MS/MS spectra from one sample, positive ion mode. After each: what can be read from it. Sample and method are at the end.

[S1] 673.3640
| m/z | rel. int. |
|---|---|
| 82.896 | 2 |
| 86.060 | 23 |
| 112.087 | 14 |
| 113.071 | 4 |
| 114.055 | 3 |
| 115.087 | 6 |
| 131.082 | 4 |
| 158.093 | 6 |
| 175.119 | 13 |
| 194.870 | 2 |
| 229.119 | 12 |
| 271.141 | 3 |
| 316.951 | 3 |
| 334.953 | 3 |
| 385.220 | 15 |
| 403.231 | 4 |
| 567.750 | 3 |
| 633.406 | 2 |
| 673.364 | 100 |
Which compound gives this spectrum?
Ion C27H49N10O10+, likely [M+H]+ of C27H48N10O10; structure open. Observed at 97 s.
Assigned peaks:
- 86.060: C4H8NO+
- 112.087: C5H10N3+
- 113.071: C5H9N2O+
- 114.055: C5H8NO2+
- 115.087: C5H11N2O+
- 131.082: C5H11N2O2+
- 158.093: C6H12N3O2+
- 175.119: C6H15N4O2+
- 673.364: C27H49N10O10+ (precursor)
Structure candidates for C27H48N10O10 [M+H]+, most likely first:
- Salinichelin C, CCC(=O)NC(CCCN(O)C(C)=O)C(=O)NC(CCCN=C(N)N)C(=O)N(O)CCCC1NC(=O)C(CCCN(O)C=O)NC1=O, p=23%
- CCCC(=O)NC(CCCN(O)C=O)C(=O)NC(CCCNC(=N)N)C(=O)N(O)CCCC1NC(=O)C(CCCN(O)C=O)NC1=O (in silico), p=4%
- something else, p=73%

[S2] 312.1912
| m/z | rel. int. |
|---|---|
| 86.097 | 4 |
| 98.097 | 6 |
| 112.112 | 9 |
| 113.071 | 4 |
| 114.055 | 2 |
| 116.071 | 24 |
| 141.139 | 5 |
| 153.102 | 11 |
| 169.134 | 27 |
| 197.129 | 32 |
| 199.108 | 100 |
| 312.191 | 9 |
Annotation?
Ion C15H26N3O4+, likely [M+H]+ of C15H25N3O4; structure open. Likely class: Carboxylic acids and derivatives. Observed at 99 s.
Assigned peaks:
- 98.097: C6H12N+
- 112.112: C7H14N+
- 113.071: C5H9N2O+ (C10H17NO3 lost)
- 116.071: C5H10NO2+ (C10H16N2O2 lost)
- 141.139: C8H17N2+ (C7H9NO4 lost)
- 153.102: C8H13N2O+ (C7H13NO3 lost)
- 169.134: C9H17N2O+ (C6H9NO3 lost)
- 197.129: C10H17N2O2+ (C5H9NO2 lost)
- 199.108: C9H15N2O3+ (C6H11NO lost)
- 312.191: C15H26N3O4+ (precursor)
Structure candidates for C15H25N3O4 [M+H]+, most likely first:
- CC(C)CC1NC(C)N(CC(=O)N2CCCC2C(=O)O)C1=O (in silico), p=14%
- CC=C(NC(=O)C(N)CC(C)C)C(=O)N1CCCC1C(=O)O (in silico), p=3%
- something else, p=83%

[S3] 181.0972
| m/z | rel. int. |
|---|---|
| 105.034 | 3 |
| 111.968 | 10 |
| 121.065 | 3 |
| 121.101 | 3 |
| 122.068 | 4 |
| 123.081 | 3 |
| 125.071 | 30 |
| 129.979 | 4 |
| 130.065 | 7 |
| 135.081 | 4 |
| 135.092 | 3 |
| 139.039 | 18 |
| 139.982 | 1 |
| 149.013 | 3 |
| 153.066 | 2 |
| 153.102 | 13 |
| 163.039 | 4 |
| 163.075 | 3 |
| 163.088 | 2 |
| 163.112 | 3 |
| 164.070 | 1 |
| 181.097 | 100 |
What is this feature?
Composition C9H13N2O2+; not identified further. Observed at 104 s.

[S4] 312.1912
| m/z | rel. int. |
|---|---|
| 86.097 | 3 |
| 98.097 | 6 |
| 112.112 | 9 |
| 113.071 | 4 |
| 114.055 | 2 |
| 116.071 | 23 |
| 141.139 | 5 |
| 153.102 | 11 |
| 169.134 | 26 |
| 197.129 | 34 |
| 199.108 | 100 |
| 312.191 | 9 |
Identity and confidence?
Ion C15H26N3O4+, likely [M+H]+ of C15H25N3O4; structure open. Observed at 104 s.
Assigned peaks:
- 98.097: C6H12N+
- 112.112: C7H14N+
- 116.071: C5H10NO2+ (C10H16N2O2 lost)
- 141.139: C8H17N2+ (C7H9NO4 lost)
- 153.102: C8H13N2O+ (C7H13NO3 lost)
- 169.134: C9H17N2O+ (C6H9NO3 lost)
- 197.129: C10H17N2O2+ (C5H9NO2 lost)
- 199.108: C9H15N2O3+ (C6H11NO lost)
- 312.191: C15H26N3O4+ (precursor)
Structure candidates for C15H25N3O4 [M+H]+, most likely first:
- CC(C)CC1NC(C)N(CC(=O)N2CCCC2C(=O)O)C1=O (in silico), p=14%
- CC=C(NC(=O)C(N)CC(C)C)C(=O)N1CCCC1C(=O)O (in silico), p=3%
- something else, p=83%

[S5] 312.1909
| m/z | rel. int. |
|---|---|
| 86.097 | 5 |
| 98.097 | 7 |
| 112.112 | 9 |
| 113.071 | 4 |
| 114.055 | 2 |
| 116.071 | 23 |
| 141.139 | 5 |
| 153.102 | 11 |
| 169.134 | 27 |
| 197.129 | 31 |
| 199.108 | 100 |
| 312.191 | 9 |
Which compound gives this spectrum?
Ion C15H26N3O4+, likely [M+H]+ of C15H25N3O4; structure open. Observed at 93 s.
Assigned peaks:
- 86.097: C5H12N+
- 98.097: C6H12N+
- 112.112: C7H14N+
- 116.071: C5H10NO2+ (C10H16N2O2 lost)
- 141.139: C8H17N2+ (C7H9NO4 lost)
- 153.102: C8H13N2O+ (C7H13NO3 lost)
- 169.134: C9H17N2O+ (C6H9NO3 lost)
- 197.129: C10H17N2O2+ (C5H9NO2 lost)
- 199.108: C9H15N2O3+ (C6H11NO lost)
- 312.191: C15H26N3O4+ (precursor)
Structure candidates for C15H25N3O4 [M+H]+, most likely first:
- CC(C)CC1NC(C)N(CC(=O)N2CCCC2C(=O)O)C1=O (in silico), p=14%
- CC=C(NC(=O)C(N)CC(C)C)C(=O)N1CCCC1C(=O)O (in silico), p=3%
- something else, p=83%

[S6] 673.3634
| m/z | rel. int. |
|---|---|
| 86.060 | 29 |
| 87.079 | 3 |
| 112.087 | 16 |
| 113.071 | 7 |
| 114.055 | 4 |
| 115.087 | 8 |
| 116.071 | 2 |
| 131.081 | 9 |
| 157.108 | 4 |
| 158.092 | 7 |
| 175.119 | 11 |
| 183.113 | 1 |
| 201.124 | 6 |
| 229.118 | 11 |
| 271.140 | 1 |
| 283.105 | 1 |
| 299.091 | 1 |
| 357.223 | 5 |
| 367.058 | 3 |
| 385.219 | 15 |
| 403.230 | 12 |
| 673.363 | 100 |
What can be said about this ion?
Ion C27H49N10O10+, likely [M+H]+ of C27H48N10O10; structure open. Observed at 89 s.
Assigned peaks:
- 86.060: C4H8NO+
- 112.087: C5H10N3+
- 113.071: C5H9N2O+
- 114.055: C5H8NO2+
- 115.087: C5H11N2O+
- 116.071: C5H10NO2+
- 131.081: C5H11N2O2+
- 157.108: C6H13N4O+
- 158.092: C6H12N3O2+
- 175.119: C6H15N4O2+
- 183.113: C9H15N2O2+
- 201.124: C9H17N2O3+
- 229.118: C10H17N2O4+
- 673.363: C27H49N10O10+ (precursor)
Structure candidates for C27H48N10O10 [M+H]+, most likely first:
- Salinichelin C, CCC(=O)NC(CCCN(O)C(C)=O)C(=O)NC(CCCN=C(N)N)C(=O)N(O)CCCC1NC(=O)C(CCCN(O)C=O)NC1=O, p=23%
- CCCC(=O)NC(CCCN(O)C=O)C(=O)NC(CCCNC(=N)N)C(=O)N(O)CCCC1NC(=O)C(CCCN(O)C=O)NC1=O (in silico), p=4%
- something else, p=73%

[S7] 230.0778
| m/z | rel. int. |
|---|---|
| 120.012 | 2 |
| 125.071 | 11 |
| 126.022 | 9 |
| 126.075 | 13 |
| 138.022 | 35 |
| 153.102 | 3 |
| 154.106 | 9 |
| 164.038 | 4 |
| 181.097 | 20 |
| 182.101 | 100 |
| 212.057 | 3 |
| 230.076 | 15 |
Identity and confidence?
Ion formula probably C11H13NNaO3+. Another ion of the same compound would help confirm this. Some main peaks are unassigned, so the spectrum may be mixed. Observed at 100 s.

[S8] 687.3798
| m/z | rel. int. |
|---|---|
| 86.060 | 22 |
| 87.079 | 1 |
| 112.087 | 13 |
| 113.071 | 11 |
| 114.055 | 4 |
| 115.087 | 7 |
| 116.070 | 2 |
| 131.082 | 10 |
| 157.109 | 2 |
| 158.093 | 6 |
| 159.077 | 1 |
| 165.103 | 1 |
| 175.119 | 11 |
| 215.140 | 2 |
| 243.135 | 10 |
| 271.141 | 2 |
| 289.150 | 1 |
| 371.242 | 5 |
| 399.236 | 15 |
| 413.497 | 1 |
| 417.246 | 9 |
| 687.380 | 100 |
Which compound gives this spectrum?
Low-mass fragments fit 131.082 C5H11N2O2+, 116.070 C5H10NO2+, 115.087 C5H11N2O+, 114.055 C5H8NO2+, 113.071 C5H9N2O+, 112.087 C5H10N3+, 86.060 C4H8NO+. No formula scored well. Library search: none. Observed at 107 s.

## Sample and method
Species: Amycolatopsis
Acquired on: Q-Exactive
Preparation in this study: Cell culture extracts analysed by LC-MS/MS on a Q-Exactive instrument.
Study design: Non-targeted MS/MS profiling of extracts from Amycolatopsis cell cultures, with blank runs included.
Method: Q-Exactive LC-MS/MS
Material: cell culture extract
Study: Amycolatopsis Extracts
